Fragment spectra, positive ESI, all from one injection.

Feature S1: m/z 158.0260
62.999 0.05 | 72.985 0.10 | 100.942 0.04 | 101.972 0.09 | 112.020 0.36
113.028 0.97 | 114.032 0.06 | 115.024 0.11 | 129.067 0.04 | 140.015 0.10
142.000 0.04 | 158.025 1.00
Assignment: [M+H]+ of C6H7NO2S; best candidate, uncertain: Cc1ncsc1CC(=O)O. This scan alone may not settle the call. Elutes at 33 s.
Peaks: m/z 140.015 C6H6NOS+; m/z 158.025 C6H8NO2S+ (precursor)
Candidates for C6H7NO2S [M+H]+, with the chance of each: Cc1ncsc1CC(=O)O: 0.68; none of these: 0.32

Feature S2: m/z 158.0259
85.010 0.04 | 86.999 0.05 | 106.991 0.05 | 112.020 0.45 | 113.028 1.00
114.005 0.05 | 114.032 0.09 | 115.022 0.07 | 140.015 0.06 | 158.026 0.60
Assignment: [M+H]+ of C6H7NO2S, probably Cc1ncsc1CC(=O)O. Elutes at 37 s.
Peaks: m/z 112.020 C5H6NS+; m/z 115.022 C5H7OS+; m/z 140.015 C6H6NOS+; m/z 158.026 C6H8NO2S+ (precursor)
Candidates for C6H7NO2S [M+H]+, with the chance of each: Cc1ncsc1CC(=O)O: 0.74; none of these: 0.26

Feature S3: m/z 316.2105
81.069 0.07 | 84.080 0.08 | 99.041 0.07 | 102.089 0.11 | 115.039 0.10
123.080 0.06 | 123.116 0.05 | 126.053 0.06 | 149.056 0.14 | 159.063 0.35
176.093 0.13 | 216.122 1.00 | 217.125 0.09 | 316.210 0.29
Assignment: [M+H]+ of C16H29NO5; best candidate, uncertain: COC(=O)CCC(=O)OCCN1C(C)(C)CC(O)CC1(C)C. Elutes at 86 s.
Peaks: m/z 81.069 C6H9+; m/z 84.080 C5H10N+; m/z 115.039 C5H7O3+; m/z 123.080 C8H11O+; m/z 123.116 C9H15+; m/z 176.093 C7H14NO4+; m/z 216.122 C10H18NO4+; m/z 316.210 C16H30NO5+ (precursor)
Candidates for C16H29NO5 [M+H]+, with the chance of each: COC(=O)CCC(=O)OCCN1C(C)(C)CC(O)CC1(C)C: 0.53; C=C(CC(=O)OC)OOCCN1C(C)(C)CC(O)CC1(C)C: 0.06; COC(=O)CCC(=O)OCCN1C(C)(C)CCC(O)C1(C)C: 0.03; none of these: 0.38

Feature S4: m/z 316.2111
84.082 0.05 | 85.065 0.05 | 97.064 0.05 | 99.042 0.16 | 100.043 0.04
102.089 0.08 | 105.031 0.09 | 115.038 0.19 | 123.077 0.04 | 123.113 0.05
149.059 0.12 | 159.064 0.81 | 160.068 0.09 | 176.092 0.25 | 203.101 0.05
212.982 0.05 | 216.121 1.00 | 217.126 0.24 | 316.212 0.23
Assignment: [M+H]+ of C16H29NO5; best candidate, uncertain: COC(=O)CCC(=O)OCCN1C(C)(C)CC(O)CC1(C)C. Elutes at 87 s.
Peaks: m/z 85.065 C5H9O+; m/z 97.064 C6H9O+; m/z 115.038 C5H7O3+; m/z 149.059 C9H9O2+; m/z 159.064 C7H11O4+; m/z 176.092 C7H14NO4+; m/z 216.121 C10H18NO4+; m/z 316.212 C16H30NO5+ (precursor)
Candidates for C16H29NO5 [M+H]+, with the chance of each: COC(=O)CCC(=O)OCCN1C(C)(C)CC(O)CC1(C)C: 0.52; C=C(CC(=O)OC)OOCCN1C(C)(C)CC(O)CC1(C)C: 0.06; COC(=O)CCC(=O)OCCN1C(C)(C)CCC(O)C1(C)C: 0.03; none of these: 0.39

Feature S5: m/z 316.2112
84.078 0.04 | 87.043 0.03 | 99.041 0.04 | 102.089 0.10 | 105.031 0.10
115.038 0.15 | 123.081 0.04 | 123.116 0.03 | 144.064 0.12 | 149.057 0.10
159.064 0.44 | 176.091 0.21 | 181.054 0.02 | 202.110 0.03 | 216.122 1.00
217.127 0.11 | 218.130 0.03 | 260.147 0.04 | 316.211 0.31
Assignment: [M+H]+ of C16H29NO5; best candidate, uncertain: COC(=O)CCC(=O)OCCN1C(C)(C)CC(O)CC1(C)C. Elutes at 89 s.
Peaks: m/z 115.038 C5H7O3+; m/z 144.064 C6H10NO3+; m/z 159.064 C7H11O4+; m/z 176.091 C7H14NO4+; m/z 216.122 C10H18NO4+; m/z 260.147 C12H22NO5+; m/z 316.211 C16H30NO5+ (precursor)
Candidates for C16H29NO5 [M+H]+, with the chance of each: COC(=O)CCC(=O)OCCN1C(C)(C)CC(O)CC1(C)C: 0.53; C=C(CC(=O)OC)OOCCN1C(C)(C)CC(O)CC1(C)C: 0.06; COC(=O)CCC(=O)OCCN1C(C)(C)CCC(O)C1(C)C: 0.03; none of these: 0.38

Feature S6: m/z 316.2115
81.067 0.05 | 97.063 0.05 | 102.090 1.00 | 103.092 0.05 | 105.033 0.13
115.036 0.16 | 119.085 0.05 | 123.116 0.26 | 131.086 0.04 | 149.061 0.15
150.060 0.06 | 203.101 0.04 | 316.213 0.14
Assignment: C16H30NO5+; most likely C16H29NO5 as [M+H]+. No structure assigned. Likely class: Fatty Acyls. Elutes at 131 s.
Peaks: m/z 102.090 C5H12NO+; m/z 105.033 C7H5O+; m/z 119.085 C9H11+; m/z 123.116 C9H15+; m/z 131.086 C10H11+; m/z 316.213 C16H30NO5+ (precursor)
Candidates for C16H29NO5 [M+H]+, with the chance of each: COC(=O)CCC(=O)OCCN1C(C)(C)CC(O)CC1(C)C: 0.21; COC(=O)CCC(=O)OC1CC(C)(C)N(CCO)C(C)(C)C1 (in silico): 0.06; none of these: 0.73

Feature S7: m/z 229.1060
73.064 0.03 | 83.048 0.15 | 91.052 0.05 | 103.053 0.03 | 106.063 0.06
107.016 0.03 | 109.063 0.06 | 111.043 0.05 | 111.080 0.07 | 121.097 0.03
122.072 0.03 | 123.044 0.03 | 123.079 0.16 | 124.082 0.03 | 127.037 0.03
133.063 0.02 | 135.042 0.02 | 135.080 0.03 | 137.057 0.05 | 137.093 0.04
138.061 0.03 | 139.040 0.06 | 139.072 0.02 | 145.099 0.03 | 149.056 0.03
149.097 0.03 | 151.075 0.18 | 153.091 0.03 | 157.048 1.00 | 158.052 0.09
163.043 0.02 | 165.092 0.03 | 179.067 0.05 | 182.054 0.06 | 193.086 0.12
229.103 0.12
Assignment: The ion is C11H17O5+. This scan alone may not settle the call. Some main peaks are unassigned, so the spectrum may be mixed. Elutes at 152 s.

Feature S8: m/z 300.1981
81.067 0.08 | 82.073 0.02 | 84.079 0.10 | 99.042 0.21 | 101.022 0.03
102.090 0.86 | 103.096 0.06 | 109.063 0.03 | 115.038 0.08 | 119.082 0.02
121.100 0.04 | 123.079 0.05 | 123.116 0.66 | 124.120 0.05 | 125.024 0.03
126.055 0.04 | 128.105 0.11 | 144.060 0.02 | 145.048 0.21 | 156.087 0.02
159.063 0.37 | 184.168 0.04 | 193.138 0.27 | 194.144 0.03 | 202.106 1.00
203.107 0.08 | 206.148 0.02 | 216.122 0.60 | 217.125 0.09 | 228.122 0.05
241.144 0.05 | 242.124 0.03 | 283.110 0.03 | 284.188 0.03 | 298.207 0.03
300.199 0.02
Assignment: Probably not a sample metabolite as such: magnesium adduct ion, MgC12H31NO4Na+. Elutes at 158 s.

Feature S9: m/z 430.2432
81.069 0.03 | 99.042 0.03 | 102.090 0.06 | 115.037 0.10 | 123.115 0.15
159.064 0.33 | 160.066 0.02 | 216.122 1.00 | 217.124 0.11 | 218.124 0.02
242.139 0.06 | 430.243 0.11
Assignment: [M+H]+ of C21H35NO8, probably COC(=O)CCC(=O)OCCN1C(C)(C)CC(OC(=O)CCC(=O)OC)CC1(C)C. Likely class: Carboxylic acids and derivatives. Elutes at 176 s.
Peaks: m/z 102.090 C5H12NO+; m/z 159.064 C7H11O4+ from *CCOC(=O)CCC(=O)OC; m/z 216.122 C10H18NO4+; m/z 242.139 C12H20NO4+; m/z 430.243 C21H36NO8+ (precursor)
Candidates for C21H35NO8 [M+H]+, with the chance of each: COC(=O)CCC(=O)OCCN1C(C)(C)CC(OC(=O)CCC(=O)OC)CC1(C)C: 0.78; none of these: 0.22

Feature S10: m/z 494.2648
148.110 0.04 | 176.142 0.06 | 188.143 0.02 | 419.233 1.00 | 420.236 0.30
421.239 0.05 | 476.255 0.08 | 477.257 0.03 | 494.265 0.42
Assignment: [M+H]+ of C28H35N3O5; best candidate, uncertain: Paraherquamide, CN1C(=O)C23CC4C1(CN2CCC3(C)O)CC1(C(O)=Nc2c1ccc1c2OC=CC(C)(C)O1)C4(C)C. Likely class: Azaspirodecane derivatives. Elutes at 193 s.
Peaks: m/z 176.142 C12H18N+; m/z 419.233 C26H31N2O3+; m/z 476.255 C28H34N3O4+; m/z 494.265 C28H36N3O5+ (precursor)
Candidates for C28H35N3O5 [M+H]+, with the chance of each: Paraherquamide, CN1C(=O)C23CC4C1(CN2CCC3(C)O)CC1(C(O)=Nc2c1ccc1c2OC=CC(C)(C)O1)C4(C)C: 0.59; CN1C(=O)C23CCCCN2C(O)C12CC1(C(=O)Nc4c1ccc1c4OC=CC(C)(C)O1)C(C)(C)C2C3: 0.07; Mangrovamide B, CC1CC23CC4C(CC5(C(=O)Nc6c5ccc5c6C(=O)CC(C)(C)O5)C4(C)C)(C[N+]2([O-])C1)N(C)C3=O: 0.05; Mangrovamide E, CC1CN2C(O)C34CC5(C(=O)Nc6c5ccc5c6C(=O)CC(C)(C)O5)C(C)(C)C3CC2(C1)C(=O)N4C: 0.04; none of these: 0.25

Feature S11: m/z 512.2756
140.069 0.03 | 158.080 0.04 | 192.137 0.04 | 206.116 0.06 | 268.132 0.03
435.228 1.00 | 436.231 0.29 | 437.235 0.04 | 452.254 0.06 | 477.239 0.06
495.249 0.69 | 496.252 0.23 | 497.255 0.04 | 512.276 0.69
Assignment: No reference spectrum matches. Tentative formulas, best first: C28H38N3O6+, score 0.70. Assuming C28H38N3O6+: main product ions: 495.249 C28H35N2O6+, 477.239 C28H33N2O5+, 452.254 C26H34N3O4+, 435.228 C26H31N2O4+, 206.116 C12H16NO2+. Neutral losses: NH3 to 495.249. Elutes at 206 s.

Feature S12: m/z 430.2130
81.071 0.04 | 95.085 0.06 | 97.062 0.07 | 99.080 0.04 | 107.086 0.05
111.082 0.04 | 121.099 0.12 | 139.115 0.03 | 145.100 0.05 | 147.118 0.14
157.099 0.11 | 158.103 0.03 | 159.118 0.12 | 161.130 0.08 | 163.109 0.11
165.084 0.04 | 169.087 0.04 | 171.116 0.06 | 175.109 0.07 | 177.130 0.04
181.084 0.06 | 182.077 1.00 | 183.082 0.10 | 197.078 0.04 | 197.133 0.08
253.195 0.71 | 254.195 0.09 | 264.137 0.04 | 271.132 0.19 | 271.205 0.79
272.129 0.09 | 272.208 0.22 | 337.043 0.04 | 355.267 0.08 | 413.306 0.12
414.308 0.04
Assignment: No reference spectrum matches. Formula: undetermined. By mass alone: 171.116 C13H15+, 95.085 C7H11+. Elutes at 245 s.

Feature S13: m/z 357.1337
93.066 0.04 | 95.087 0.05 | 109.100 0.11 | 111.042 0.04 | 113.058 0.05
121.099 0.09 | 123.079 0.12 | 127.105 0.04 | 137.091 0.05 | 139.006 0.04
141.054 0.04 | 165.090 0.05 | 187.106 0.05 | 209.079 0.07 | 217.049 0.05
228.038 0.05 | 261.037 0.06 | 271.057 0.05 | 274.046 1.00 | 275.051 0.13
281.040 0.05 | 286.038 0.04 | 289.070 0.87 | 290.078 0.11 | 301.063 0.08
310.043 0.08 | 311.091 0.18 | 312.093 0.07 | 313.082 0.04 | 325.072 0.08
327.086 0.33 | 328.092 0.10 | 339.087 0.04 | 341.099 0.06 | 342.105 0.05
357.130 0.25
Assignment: C20H21O6+; most likely C20H20O6 as [M+H]+. No structure assigned. Elutes at 265 s.
Peaks: m/z 95.087 C7H11+; m/z 109.100 C8H13+; m/z 141.054 C7H9O3+; m/z 165.090 C10H13O2+; m/z 217.049 C12H9O4+; m/z 261.037 C13H9O6+; m/z 289.070 C15H13O6+; m/z 311.091 C18H15O5+; m/z 327.086 C18H15O6+; m/z 341.099 C19H17O6+; m/z 357.130 C20H21O6+ (precursor)
Candidates for C20H20O6 [M+H]+, with the chance of each: COc1cc(OCC=C(C)C)c2c(=O)c3c(O)ccc(OC)c3oc2c1: 0.15; C=CC(C)(C)c1cc(O)c(OC)c2c(=O)c3ccc(OC)c(O)c3oc12: 0.06; none of these: 0.79

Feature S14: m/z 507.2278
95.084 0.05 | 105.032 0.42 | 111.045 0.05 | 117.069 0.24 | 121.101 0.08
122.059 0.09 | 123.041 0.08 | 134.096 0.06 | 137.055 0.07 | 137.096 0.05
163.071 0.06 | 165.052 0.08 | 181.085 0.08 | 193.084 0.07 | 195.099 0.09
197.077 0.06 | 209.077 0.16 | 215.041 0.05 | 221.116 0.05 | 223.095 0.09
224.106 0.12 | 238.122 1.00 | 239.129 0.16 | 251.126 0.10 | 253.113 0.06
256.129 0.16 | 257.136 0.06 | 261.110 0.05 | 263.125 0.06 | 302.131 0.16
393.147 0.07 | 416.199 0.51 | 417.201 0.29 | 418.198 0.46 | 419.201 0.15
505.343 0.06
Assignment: [M+H]+ of C32H30N2O4; best candidate, uncertain: Asperphenamate, O=C(NC(COC(=O)C(Cc1ccccc1)NC(=O)c1ccccc1)Cc1ccccc1)c1ccccc1. Elutes at 299 s.
Peaks: m/z 95.084 C7H11+; m/z 111.045 C6H7O2+; m/z 117.069 C9H9+; m/z 121.101 C9H13+; m/z 122.059 C7H8NO+; m/z 134.096 C9H12N+; m/z 137.055 C3H9N2O4+; m/z 137.096 C9H13O+; m/z 163.071 C5H11N2O4+; m/z 221.116 C13H17O3+; m/z 223.095 C12H15O4+; m/z 224.106 C15H14NO+; m/z 238.122 C16H16NO+; m/z 251.126 C14H19O4+; m/z 261.110 C15H17O4+; m/z 263.125 C15H19O4+; m/z 393.147 C27H21O3+; m/z 416.199 C30H26NO+; m/z 418.198 C26H28NO4+
Candidates for C32H30N2O4 [M+H]+, with the chance of each: Asperphenamate, O=C(NC(COC(=O)C(Cc1ccccc1)NC(=O)c1ccccc1)Cc1ccccc1)c1ccccc1: 0.57; Aurantiamide benzoate, O=C(NC(Cc1ccccc1)C(=O)NC(COC(=O)c1ccccc1)Cc1ccccc1)c1ccccc1: 0.08; none of these: 0.35

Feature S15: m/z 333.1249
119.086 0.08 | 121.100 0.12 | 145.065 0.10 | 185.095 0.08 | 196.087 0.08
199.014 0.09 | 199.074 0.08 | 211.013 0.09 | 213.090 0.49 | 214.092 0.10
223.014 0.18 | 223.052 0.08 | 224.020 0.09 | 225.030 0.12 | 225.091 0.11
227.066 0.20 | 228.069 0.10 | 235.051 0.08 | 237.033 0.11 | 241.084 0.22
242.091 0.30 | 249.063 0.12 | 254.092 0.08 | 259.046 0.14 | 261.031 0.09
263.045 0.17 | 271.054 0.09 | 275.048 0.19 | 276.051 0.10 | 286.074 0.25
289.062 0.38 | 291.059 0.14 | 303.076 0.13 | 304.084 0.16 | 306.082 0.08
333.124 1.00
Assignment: Best ion formula, uncertain: C19H22ClO3+. Elutes at 307 s.
Peaks: m/z 119.086 C9H11+; m/z 121.100 C9H13+; m/z 145.065 C10H9O+; m/z 185.095 C13H13O+; m/z 199.014 C9H8ClO3+; m/z 199.074 C13H11O2+; m/z 213.090 C14H13O2+; m/z 223.014 C11H8ClO3+; m/z 223.052 C12H12ClO2+; m/z 225.030 C11H10ClO3+; m/z 225.091 C15H13O2+; m/z 235.051 C13H12ClO2+; m/z 237.033 C12H10ClO3+; m/z 241.084 C15H13O3+; m/z 261.031 C14H10ClO3+; m/z 263.045 C14H12ClO3+; m/z 275.048 C15H12ClO3+; m/z 289.062 C16H14ClO3+; m/z 303.076 C17H16ClO3+; m/z 333.124 C19H22ClO3+ (precursor)

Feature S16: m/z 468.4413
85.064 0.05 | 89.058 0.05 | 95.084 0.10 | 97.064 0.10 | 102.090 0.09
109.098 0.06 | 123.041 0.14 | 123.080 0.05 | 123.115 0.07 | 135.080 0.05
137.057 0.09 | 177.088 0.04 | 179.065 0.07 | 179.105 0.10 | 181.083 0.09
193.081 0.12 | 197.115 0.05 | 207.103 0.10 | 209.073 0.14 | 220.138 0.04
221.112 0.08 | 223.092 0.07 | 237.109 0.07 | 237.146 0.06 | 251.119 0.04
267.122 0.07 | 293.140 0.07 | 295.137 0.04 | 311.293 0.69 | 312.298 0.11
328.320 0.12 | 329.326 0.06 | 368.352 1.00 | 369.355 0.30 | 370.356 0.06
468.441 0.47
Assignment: Best ion formula, uncertain: C29H58NO3+. Elutes at 334 s.
Peaks: m/z 85.064 C5H9O+; m/z 95.084 C7H11+; m/z 97.064 C6H9O+; m/z 102.090 C5H12NO+; m/z 123.080 C8H11O+; m/z 123.115 C9H15+; m/z 135.080 C9H11O+; m/z 197.115 C11H17O3+; m/z 311.293 C20H39O2+; m/z 328.320 C20H42NO2+; m/z 368.352 C23H46NO2+; m/z 468.441 C29H58NO3+ (precursor)

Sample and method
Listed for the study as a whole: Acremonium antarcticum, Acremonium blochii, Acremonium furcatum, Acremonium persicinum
Instrument: impact HD
Preparation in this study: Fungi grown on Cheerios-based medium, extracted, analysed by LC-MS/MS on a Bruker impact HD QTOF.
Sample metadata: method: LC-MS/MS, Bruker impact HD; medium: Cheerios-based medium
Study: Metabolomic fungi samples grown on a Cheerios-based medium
